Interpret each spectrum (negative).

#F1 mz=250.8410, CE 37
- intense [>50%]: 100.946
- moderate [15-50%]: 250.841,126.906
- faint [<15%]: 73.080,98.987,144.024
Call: Reads as inorganic or metal-containing ion. Estimated probability 0.65. Retention time: 3556 s.

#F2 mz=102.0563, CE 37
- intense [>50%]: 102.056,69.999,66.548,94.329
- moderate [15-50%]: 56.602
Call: Best ion formula, uncertain: C4H8NO2-. A better scan would help confirm this. Some main peaks are unassigned, so the spectrum may be mixed. Retention time: 3562 s.

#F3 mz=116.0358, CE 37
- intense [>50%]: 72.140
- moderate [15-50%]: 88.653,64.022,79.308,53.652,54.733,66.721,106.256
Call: Best ion formula, uncertain: C4H6NO3-. A better scan would help confirm this. Some main peaks are unassigned, so the spectrum may be mixed. Retention time: 3560 s.

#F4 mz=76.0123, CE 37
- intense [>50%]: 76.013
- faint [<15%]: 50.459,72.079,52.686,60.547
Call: The ion is C2H3O3-. What was isolated is the M+1 isotope of that ion. Retention time: 3553 s.

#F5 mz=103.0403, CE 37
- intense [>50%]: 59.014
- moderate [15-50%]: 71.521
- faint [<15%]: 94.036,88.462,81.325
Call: The ion is C4H7O3-. A better scan would help confirm this. Estimated probability 0.98. Retention time: 3557 s.
Fragment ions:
59.014 = C2H3O2- loss of C2H4O

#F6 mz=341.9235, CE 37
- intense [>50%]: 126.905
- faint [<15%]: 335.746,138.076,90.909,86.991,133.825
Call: Reads as inorganic or metal-containing ion. Estimated probability 0.65. Retention time: 3560 s.

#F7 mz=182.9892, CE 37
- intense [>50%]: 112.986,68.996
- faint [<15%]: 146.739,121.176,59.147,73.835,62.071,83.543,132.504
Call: The ion is C3HF6O2-. Estimated probability 1.00. Retention time: 3547 s.
Fragment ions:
112.986 = C2F3O2- loss of CHF3
68.996 = CF3-

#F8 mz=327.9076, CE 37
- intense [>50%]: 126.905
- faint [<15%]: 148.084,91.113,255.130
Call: Reads as inorganic or metal-containing ion. Estimated probability 0.65. Retention time: 3551 s.

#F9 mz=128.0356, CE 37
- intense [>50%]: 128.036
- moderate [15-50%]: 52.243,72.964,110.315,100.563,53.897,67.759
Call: Best ion formula, uncertain: C5H6NO3-. Another ion of the same compound would help confirm this. Some main peaks are unassigned, so the spectrum may be mixed. Retention time: 3559 s.

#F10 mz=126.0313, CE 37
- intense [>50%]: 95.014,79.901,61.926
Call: Best ion formula, uncertain: C4H4N3O2-. Some main peaks are unassigned, so the spectrum may be mixed. The spectrum may be mixed. Retention time: 3561 s.

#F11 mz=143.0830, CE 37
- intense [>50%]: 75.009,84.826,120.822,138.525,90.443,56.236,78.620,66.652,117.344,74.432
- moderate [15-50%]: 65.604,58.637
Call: Best ion formula, uncertain: C6H11N2O2-. A better scan would help confirm this. Some main peaks are unassigned, so the spectrum may be mixed. The spectrum may be mixed. Retention time: 3560 s.

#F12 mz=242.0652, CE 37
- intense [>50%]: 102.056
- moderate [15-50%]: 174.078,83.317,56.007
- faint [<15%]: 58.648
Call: Likely formula C7H13NO4 ([M-H+HCOONa]-, ion C8H13NNaO6-). Class: Carboxylic acids and derivatives. Another ion of the same compound would help confirm this. Estimated probability 0.91. Retention time: 3549 s.
Fragment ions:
174.078 = C7H12NO4- loss of CHNaO2
102.056 = C4H8NO2-

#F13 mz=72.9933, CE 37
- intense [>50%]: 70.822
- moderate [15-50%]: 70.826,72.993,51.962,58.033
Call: Best ion formula, uncertain: C2HO3-. Possibly formed in the source. Some main peaks are unassigned, so the spectrum may be mixed. Retention time: 3554 s.

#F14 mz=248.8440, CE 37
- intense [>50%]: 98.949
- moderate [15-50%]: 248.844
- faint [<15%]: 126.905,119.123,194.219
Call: Reads as inorganic or metal-containing ion. Estimated probability 0.65. Retention time: 3558 s.

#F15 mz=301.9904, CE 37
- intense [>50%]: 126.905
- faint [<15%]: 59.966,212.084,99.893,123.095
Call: Reads as inorganic or metal-containing ion. Estimated probability 0.65. Retention time: 3549 s.

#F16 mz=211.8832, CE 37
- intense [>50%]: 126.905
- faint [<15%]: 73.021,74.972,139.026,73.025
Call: Reads as inorganic or metal-containing ion. Estimated probability 0.65. Retention time: 3550 s.

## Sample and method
Organism: Mus musculus
Acquired on: Thermo Q Exactive Plus Orbitrap
Material: primary hepatocytes
Genotype: wild type
Treatment: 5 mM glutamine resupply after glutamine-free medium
Time: 60 min after glutamine
This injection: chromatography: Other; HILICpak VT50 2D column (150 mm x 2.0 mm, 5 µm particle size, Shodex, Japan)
Study: GLS2KO vs WT mouse hepatocytes
